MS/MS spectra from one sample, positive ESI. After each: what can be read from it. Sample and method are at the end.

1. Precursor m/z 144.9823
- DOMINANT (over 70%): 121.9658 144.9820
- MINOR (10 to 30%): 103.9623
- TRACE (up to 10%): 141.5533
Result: Ion formula probably C5H2N2NaS+. Much of the strong signal is not assigned to this ion. Retention 391 s.

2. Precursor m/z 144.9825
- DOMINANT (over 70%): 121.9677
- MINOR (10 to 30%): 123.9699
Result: Ion formula probably C5H2N2NaS+. This scan alone may not settle the call. Much of the strong signal is not assigned to this ion. Retention 398 s.

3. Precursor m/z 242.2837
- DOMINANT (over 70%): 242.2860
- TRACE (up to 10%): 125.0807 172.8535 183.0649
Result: Ion formula C16H36N+; adduct and structure open. Retention 399 s.

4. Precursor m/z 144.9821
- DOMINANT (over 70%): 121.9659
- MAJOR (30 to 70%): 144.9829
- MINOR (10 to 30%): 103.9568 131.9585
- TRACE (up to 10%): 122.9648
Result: Ion formula probably C5H2N2NaS+. This scan alone may not settle the call. Much of the strong signal is not assigned to this ion. Retention 403 s.

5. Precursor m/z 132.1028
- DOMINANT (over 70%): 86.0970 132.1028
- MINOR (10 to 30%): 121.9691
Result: C6H14NO2+; most likely C6H13NO2 as [M+H]+. No structure assigned. Class: Carboxylic acids and derivatives. (p = 0.98). Retention 407 s.
Chance of each structure for C6H13NO2 [M+H]+: Leucine, CC(C)CC(N)C(=O)O 0.25 | Isoleucine, CCC(C)C(N)C(=O)O 0.08 | something else 0.67
Fragment ions: 86.0970 C5H12N+ (CH2O2 lost) | 132.1028 C6H14NO2+ precursor

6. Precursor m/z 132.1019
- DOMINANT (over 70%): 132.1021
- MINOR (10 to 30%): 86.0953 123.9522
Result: C6H14NO2+; most likely C6H13NO2 as [M+H]+. No structure assigned. Class: Carboxylic acids and derivatives. This scan alone may not settle the call. (p = 0.92). Retention 408 s.
Chance of each structure for C6H13NO2 [M+H]+: Leucine, CC(C)CC(N)C(=O)O 0.45 | Isoleucine, CCC(C)C(N)C(=O)O 0.07 | something else 0.48
Fragment ions: 86.0953 C5H12N+ (CH2O2 lost) | 132.1021 C6H14NO2+ precursor

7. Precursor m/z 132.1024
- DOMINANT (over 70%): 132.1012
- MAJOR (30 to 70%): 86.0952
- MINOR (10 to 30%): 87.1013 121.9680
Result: C6H14NO2+; most likely C6H13NO2 as [M+H]+. No structure assigned. Class: Carboxylic acids and derivatives. (p = 0.88). Retention 408 s.
Chance of each structure for C6H13NO2 [M+H]+: Leucine, CC(C)CC(N)C(=O)O 0.14 | Isoleucine, CCC(C)C(N)C(=O)O 0.08 | something else 0.78
Fragment ions: 86.0952 C5H12N+ (CH2O2 lost) | 132.1012 C6H14NO2+ precursor

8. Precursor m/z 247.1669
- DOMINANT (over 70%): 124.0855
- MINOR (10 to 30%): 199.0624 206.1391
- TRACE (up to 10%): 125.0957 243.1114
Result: The ion at 124.0855 would be the monomer if this is a proton-bound dimer. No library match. Formula: undetermined. Retention 409 s.

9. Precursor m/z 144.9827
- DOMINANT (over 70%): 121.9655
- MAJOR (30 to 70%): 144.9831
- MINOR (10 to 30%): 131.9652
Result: Ion formula probably C5H2N2NaS+. This scan alone may not settle the call. Much of the strong signal is not assigned to this ion. Retention 423 s.

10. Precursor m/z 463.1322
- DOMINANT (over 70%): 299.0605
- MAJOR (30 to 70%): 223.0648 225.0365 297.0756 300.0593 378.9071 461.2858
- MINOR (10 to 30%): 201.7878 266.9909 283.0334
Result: Ion formula probably C23H22F3N2O3S+. This scan alone may not settle the call. (p = 0.70). Retention 424 s.
Fragment ions: 223.0648 C14H8FN2+

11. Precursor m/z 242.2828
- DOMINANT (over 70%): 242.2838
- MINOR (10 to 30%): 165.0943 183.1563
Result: Ion formula probably C16H36N+. This scan alone may not settle the call. Retention 433 s.

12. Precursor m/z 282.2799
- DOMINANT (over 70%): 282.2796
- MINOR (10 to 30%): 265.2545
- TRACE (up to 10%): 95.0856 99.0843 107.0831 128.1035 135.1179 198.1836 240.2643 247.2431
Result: Ion formula C18H36NO+; adduct and structure open. Retention 435 s.

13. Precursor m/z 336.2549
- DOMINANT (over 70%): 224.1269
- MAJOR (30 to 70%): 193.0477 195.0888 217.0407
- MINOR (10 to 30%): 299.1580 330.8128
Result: Ion formula C20H34NO3+; adduct and structure open. This scan alone may not settle the call. (p = 0.96). Retention 437 s.
Fragment ions: 224.1269 C12H18NO3+

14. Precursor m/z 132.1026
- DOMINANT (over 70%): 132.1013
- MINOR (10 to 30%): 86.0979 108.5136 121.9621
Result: Ion formula probably C6H14NO2+. This scan alone may not settle the call. Retention 440 s.

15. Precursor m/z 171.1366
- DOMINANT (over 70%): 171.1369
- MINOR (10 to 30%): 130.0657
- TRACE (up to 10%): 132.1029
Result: Ion formula probably C10H19O2+. This scan alone may not settle the call. Retention 446 s.

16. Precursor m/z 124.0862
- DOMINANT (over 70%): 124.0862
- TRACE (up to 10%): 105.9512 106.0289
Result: Ion formula probably C6H10N3+. This scan alone may not settle the call. Retention 452 s.

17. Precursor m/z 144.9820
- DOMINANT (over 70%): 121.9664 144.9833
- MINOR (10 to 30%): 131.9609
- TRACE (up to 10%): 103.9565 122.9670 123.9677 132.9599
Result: Likely inorganic or metal-containing ion. (p = 0.80). Retention 455 s.

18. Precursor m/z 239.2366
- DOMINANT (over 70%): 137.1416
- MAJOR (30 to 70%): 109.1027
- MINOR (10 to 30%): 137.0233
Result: Ion formula C16H31O+; adduct and structure open. This scan alone may not settle the call. Retention 457 s.

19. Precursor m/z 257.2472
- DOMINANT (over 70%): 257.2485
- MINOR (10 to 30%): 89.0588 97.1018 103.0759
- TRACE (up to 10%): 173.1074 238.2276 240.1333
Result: [M+H]+ of C16H32O2; a weak lead is Ethyl myristate, CCCCCCCCCCCCCC(=O)OCC or something close to it. (p = 0.66). Retention 458 s.
Chance of each structure for C16H32O2 [M+H]+: Ethyl myristate, CCCCCCCCCCCCCC(=O)OCC 0.49 | Methyl pentadecanoate, CCCCCCCCCCCCCCC(=O)OC 0.07 | Palmitic acid, CCCCCCCCCCCCCCCC(=O)O 0.07 | something else 0.37
Fragment ions: 97.1018 C7H13+ | 103.0759 C5H11O2+ | 257.2485 C16H33O2+ precursor

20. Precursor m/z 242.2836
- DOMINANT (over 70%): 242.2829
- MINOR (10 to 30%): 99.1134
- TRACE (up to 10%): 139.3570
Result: Ion formula probably C16H36N+. This scan alone may not settle the call. Retention 461 s.

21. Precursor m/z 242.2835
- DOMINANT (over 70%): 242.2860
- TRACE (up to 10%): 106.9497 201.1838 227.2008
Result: Ion formula C16H36N+; adduct and structure open. Retention 463 s.

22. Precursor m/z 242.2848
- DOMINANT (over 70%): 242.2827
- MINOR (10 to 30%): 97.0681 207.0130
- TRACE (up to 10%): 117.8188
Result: Ion formula C16H36N+; adduct and structure open. This scan alone may not settle the call. Retention 466 s.

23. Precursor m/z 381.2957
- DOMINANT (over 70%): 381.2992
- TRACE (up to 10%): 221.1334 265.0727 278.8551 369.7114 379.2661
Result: Ion formula C21H42NaO4+; adduct and structure open. This ion alone may not settle the call. Retention 469 s.

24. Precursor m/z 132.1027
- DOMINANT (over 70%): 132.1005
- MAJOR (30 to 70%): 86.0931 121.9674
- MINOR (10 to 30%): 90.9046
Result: Ion formula probably C6H14NO2+. This scan alone may not settle the call. Much of the strong signal is not assigned to this ion. Retention 472 s.

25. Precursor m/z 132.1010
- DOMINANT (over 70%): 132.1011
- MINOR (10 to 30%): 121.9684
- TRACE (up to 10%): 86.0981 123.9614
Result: Ion formula C6H14NO2+; adduct and structure open. This scan alone may not settle the call. Retention 473 s.

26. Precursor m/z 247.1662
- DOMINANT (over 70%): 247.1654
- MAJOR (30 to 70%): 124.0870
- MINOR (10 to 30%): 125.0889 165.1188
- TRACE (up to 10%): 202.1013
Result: Ion formula C12H19N6+; adduct and structure open. This scan alone may not settle the call. (p = 0.96). Retention 473 s.
Fragment ions: 124.0870 C6H10N3+ | 247.1654 C12H19N6+ precursor

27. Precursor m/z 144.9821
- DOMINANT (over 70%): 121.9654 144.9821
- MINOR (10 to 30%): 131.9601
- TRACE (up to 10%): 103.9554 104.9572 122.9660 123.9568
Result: Likely inorganic or metal-containing ion. (p = 0.80). Retention 478 s.

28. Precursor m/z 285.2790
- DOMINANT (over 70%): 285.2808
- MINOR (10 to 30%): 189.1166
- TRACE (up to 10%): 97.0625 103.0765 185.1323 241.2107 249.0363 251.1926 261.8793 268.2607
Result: Ion formula probably C18H37O2+. Retention 493 s.

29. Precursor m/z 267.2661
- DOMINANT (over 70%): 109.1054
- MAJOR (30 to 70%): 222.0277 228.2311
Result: Ion formula C18H35O+; adduct and structure open. This scan alone may not settle the call. Retention 493 s.

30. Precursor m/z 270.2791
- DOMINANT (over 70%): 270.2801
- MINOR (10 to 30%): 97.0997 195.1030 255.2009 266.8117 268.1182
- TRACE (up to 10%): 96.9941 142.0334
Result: Ion formula probably C17H36NO+. Retention 497 s.

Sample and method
Source: Homo sapiens
Acquired on: maXis
Run details: blank or medium control
Study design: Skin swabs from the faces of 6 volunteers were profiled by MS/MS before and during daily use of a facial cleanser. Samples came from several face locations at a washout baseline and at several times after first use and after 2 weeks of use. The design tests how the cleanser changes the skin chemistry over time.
Sample: material: facial skin swab
Project: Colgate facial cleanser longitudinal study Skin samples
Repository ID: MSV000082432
